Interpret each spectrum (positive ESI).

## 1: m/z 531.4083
55.0186 3
57.0706 29 C4H9+
58.9960 3
62.9906 3
69.0704 4 C5H9+
71.0861 17 C5H11+
73.0289 24 C3H5O2+
77.0061 11 C2H5OS+
78.0713 2
85.1018 10 C6H13+
88.0049 2
89.0890 2
97.1015 5 C7H13+
105.0008 100 C3H5O2S+
111.1170 5 C8H15+
181.8080 2
270.0878 2
345.2086 6 C18H33O4S+
400.3083 3
Result: [M+H]+ of C30H58O5S; probably CCCCCCCCCCCCOC(=O)CCSCCC(=O)OCCCCCCC(O)CCCCC or a near isomer. Estimated probability 0.86. Retention time: 601 s.
Ranked candidates for C30H58O5S [M+H]+: Didodecyl 3,3'-sulphinylbispropionate, CCCCCCCCCCCCOC(=O)CC[S+]([O-])CCC(=O)OCCCCCCCCCCCC, p=0.30; CCCCCCCCCCCCOC(=O)CCSCCC(=O)OCCCCCCC(O)CCCCC, p=0.05; CCCCCCCCCCCCOC(=O)CCSCC(O)C(=O)OCCCCCCCCCCCC, p=0.04; CC(C)CCCCCCCCCOC(=O)CC[S+]([O-])CCC(=O)OCCCCCCCCCC(C)C (in silico), p=0.03; CCCCCCCCCCCCOC(=O)CCSCCC(=O)OCCCCCCCCCCCCO (in silico), p=0.03; something else, p=0.55

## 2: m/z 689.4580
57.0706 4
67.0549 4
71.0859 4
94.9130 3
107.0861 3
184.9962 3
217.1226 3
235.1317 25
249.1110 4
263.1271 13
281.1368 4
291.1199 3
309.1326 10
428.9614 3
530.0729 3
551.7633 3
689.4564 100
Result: Low-mass fragments fit 107.0861 C8H11+, 71.0859 C5H11+, 67.0549 C5H7+, 57.0706 C4H9+. Candidate ion formulas, none certain: C38H66NaO9+ 0.10. Retention time: 587 s.

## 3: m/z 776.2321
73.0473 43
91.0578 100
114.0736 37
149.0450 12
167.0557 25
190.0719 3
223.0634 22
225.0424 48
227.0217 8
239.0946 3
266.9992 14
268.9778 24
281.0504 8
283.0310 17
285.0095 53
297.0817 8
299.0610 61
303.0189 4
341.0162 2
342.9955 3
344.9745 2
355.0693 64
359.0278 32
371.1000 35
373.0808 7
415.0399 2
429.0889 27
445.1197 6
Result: Reads as siloxane background ion. Estimated probability 0.95. Retention time: 593 s.

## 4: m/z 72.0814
53.0393 1
54.0346 1
55.0186 3
55.0550 29 C4H7+ loss of NH3
56.0501 2 C3H6N+ loss of CH4
57.0580 10
70.0657 1
72.0813 100 C4H10N+ precursor
Result: Ion C4H10N+, likely [M+H]+ of C4H9N; structure open. Estimated probability 0.90. Retention time: 588 s.
Ranked candidates: Pyrrolidine, C1CCNC1 as [M+H]+, p=0.42; 1-amino-2-methylpropan-2-ol, CC(C)(O)CN as [M+H-H2O]+, p=0.05; something else, p=0.53

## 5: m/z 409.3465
55.0550 30 C4H7+
57.0706 20 C4H9+
67.0549 3
69.0705 27 C5H9+
71.0863 2
79.0547 2
81.0704 18 C6H9+
83.0860 100 C6H11+
93.0702 2
95.0860 12 C7H11+
97.1015 9 C7H13+
105.0698 2
107.0858 2
109.1016 3
121.0649 27 C8H9O+
121.1013 2
123.1169 1
135.0802 2
135.1171 3
147.0806 3
147.1167 1
149.1323 1
191.1792 2
409.3460 7 C29H45O+ precursor
Result: [M+H]+ of C29H44O; best candidate, uncertain: CCC(C=CC(C)C1CCC2C3CCC4=CC(=O)C=CC4(C)C3CCC12C)C(C)C. Estimated probability 0.59. Retention time: 604 s.
Ranked candidates for C29H44O [M+H]+: CCC(C=CC(C)C1CCC2C3CCC4=CC(=O)C=CC4(C)C3CCC12C)C(C)C, p=0.59; CCC(C=CC(C)C1CCC2C3CC(=O)C4=CC=CCC4(C)C3CCC12C)C(C)C, p=0.06; CCC(C=CC(C)C1CCC2C3CCC4=CC=CC(=O)C4(C)C3CCC12C)C(C)C, p=0.05; something else, p=0.30

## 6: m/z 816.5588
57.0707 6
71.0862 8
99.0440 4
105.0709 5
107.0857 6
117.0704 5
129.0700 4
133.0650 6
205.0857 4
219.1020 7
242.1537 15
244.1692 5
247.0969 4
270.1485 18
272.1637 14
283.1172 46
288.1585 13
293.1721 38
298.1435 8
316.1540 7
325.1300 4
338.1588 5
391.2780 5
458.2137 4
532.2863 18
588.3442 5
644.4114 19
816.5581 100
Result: Low-mass fragments fit 129.0700 C10H9+, 117.0704 C9H9+, 107.0857 C8H11+, 105.0709 C8H9+, 71.0862 C5H11+, 57.0707 C4H9+. Retention time: 597 s.

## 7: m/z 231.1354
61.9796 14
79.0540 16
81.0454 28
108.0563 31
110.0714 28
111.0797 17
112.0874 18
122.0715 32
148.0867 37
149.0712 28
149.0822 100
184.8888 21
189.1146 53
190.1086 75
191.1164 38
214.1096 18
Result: Neutral losses: NH3 to 214.1096. Candidate ion formulas, none certain: C11H15N6+ 0.84. Under C11H15N6+: assigned ions: 214.1096 C11H12N5+, 190.1086 C9H12N5+, 189.1146 C10H13N4+, 149.0822 C7H9N4+, 148.0867 C8H10N3+, 122.0715 C6H8N3+, 112.0874 C5H10N3+, 110.0714 C5H8N3+, 108.0563 C5H6N3+, 81.0454 C4H5N2+, 79.0540 C6H7+. Retention time: 603 s.

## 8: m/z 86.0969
53.0029 1
55.0186 10
55.0549 1
56.0502 2
57.0580 4
58.0293 1
58.0658 61 C3H8N+ loss of C2H4
59.0692 4
68.0501 9
69.0341 4
69.0453 1
69.0535 8
69.0579 11
69.0705 25 C5H9+ loss of NH3
70.0658 4 C4H8N+ loss of CH4
70.9362 3
71.0611 7
71.0736 6
84.0532 1
86.0969 100 C5H12N+ precursor
Result: Ion C5H12N+, likely [M+H]+ of C5H11N; structure open. Likely class: Organonitrogen compounds. Estimated probability 0.78. Retention time: 603 s.
Ranked candidates for C5H11N [M+H]+: pentan-3-imine, CCC(=N)CC, p=0.06; pentan-2-imine, CCCC(C)=N, p=0.04; something else, p=0.90

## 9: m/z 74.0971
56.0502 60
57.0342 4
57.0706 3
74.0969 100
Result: Ion formula probably C4H12N+. Retention time: 598 s.

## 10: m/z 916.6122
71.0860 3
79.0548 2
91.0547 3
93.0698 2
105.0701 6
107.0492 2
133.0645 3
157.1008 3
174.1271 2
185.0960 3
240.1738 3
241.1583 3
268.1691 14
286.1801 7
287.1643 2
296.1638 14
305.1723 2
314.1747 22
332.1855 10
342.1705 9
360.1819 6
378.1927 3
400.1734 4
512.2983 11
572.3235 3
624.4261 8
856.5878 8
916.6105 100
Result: Low-mass fragments fit 157.1008 C12H13+, 105.0701 C8H9+, 93.0698 C7H9+, 91.0547 C7H7+, 79.0548 C6H7+, 71.0860 C5H11+. Often a marker: 91.0547 (benzyl or tropylium); isomers are possible. Retention time: 605 s.

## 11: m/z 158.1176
56.0502 41 C3H6N+
57.0705 16 C4H9+
58.0659 9 C3H8N+
58.8908 2
59.0610 18
60.0451 4 C2H6NO+ loss of C6H10O
68.0500 3
69.0705 25 C5H9+ loss of C3H7NO2
70.0657 19 C4H8N+ loss of C4H8O2
72.0814 4
73.0399 2
85.0406 3
86.0969 100 C5H12N+ loss of C3H4O2
87.0557 98
98.0717 3
99.0556 6
99.0916 4
100.0762 14 C5H10NO+ loss of C3H6O
102.0552 23 C4H8NO2+ loss of C4H8
102.0917 43 C5H12NO+ loss of C3H4O
112.0760 3
112.0872 4
112.1123 100 C7H14N+ loss of CH2O2
113.0714 2
117.0450 3
130.1231 4
140.0816 2
158.1174 27 C8H16NO2+ precursor
Result: Ion C8H16NO2+, likely [M+H]+ of C8H15NO2; structure open. Estimated probability 0.85. Retention time: 592 s.
Ranked candidates for C8H15NO2 [M+H]+: 2-(ethenylamino)-4-methylpentanoic acid, C=CNC(CC(C)C)C(=O)O, p=0.13; 2-methyl-4-(2-methylpropyl)-1,3-oxazolidin-5-one, CC(C)CC1NC(C)OC1=O, p=0.04; something else, p=0.83

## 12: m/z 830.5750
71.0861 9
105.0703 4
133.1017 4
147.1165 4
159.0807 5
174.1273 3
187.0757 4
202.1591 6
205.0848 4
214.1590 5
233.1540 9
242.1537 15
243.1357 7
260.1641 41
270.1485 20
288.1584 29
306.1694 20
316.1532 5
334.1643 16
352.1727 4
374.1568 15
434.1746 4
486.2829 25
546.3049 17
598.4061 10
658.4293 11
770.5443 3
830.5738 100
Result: Low-mass fragments fit 147.1165 C11H15+, 133.1017 C10H13+, 105.0703 C8H9+, 71.0861 C5H11+. Retention time: 604 s.

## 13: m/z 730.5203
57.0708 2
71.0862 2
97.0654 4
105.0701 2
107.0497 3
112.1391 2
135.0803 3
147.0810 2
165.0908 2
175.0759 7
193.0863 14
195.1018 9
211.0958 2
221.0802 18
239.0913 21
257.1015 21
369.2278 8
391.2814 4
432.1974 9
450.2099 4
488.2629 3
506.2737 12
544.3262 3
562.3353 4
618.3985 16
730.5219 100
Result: Low-mass fragments fit 107.0497 C7H7O+, 105.0701 C8H9+, 97.0654 C6H9O+, 71.0862 C5H11+, 57.0708 C4H9+. Retention time: 602 s.

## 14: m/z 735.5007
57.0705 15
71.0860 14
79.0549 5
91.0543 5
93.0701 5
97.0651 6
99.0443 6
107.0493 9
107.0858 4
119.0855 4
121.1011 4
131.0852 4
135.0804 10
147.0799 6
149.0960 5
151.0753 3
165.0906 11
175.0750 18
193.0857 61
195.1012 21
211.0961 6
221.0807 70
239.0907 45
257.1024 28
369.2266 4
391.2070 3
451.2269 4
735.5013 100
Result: Low-mass fragments fit 131.0852 C10H11+, 121.1011 C9H13+, 119.0855 C9H11+, 107.0858 C8H11+, 93.0701 C7H9+, 91.0543 C7H7+, 79.0549 C6H7+, 71.0860 C5H11+, 57.0705 C4H9+. Retention time: 602 s.

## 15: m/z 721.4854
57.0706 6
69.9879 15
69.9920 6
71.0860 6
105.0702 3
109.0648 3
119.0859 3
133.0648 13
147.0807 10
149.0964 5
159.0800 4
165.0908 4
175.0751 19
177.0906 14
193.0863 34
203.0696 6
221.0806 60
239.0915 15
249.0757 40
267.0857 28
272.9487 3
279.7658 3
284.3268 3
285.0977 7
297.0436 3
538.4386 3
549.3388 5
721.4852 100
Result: Low-mass fragments fit 119.0859 C9H11+, 105.0702 C8H9+, 71.0860 C5H11+, 57.0706 C4H9+. Retention time: 594 s.

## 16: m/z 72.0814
53.0393 1
54.0347 1
55.0185 3
55.0549 28 C4H7+ loss of NH3
56.0502 2 C3H6N+ loss of CH4
57.0580 10
70.0658 1
72.0813 100 C4H10N+ precursor
Result: Ion C4H10N+, likely [M+H]+ of C4H9N; structure open. Estimated probability 0.90. Retention time: 600 s.
Ranked candidates: Pyrrolidine, C1CCNC1 as [M+H]+, p=0.42; 1-amino-2-methylpropan-2-ol, CC(C)(O)CN as [M+H-H2O]+, p=0.05; something else, p=0.53

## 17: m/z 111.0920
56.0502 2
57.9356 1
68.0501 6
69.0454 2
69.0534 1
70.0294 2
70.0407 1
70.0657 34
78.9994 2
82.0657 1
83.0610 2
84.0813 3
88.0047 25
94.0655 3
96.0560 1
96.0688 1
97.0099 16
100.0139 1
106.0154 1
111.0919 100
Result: The ion is C6H11N2+. Retention time: 589 s.

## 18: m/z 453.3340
187.0366 100 C9H8NaO3+
228.0632 2
287.0923 1
358.1458 1
453.3333 58 C28H46NaO3+ precursor
Result: Ion formula probably C28H46NaO3+. Another ion of the same compound would help confirm this. Estimated probability 0.57. Retention time: 600 s.

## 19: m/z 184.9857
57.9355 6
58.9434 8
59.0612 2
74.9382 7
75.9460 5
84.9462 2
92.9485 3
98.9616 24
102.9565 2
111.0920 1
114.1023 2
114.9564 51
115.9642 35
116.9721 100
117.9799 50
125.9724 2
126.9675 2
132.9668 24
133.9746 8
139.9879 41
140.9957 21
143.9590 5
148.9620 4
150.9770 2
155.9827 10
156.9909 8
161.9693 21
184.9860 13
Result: Reads as inorganic or metal-containing ion. Estimated probability 0.80. Retention time: 603 s.

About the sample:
Acquired on: Q Exactive Plus
Preparation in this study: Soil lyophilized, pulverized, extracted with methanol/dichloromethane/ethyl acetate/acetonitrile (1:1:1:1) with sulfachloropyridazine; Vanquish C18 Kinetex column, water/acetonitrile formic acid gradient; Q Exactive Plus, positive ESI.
Sample: extract: methanol/dichloromethane/ethyl acetate/acetonitrile 1:1:1:1; setting: city: Oak Ridge; method: C18 reverse phase, positive mode, Q Exactive Plus; material: backyard soil; state: TN
Study: Universtiy of Oklahoma USA soils 2019
Tags: soil, citizen science
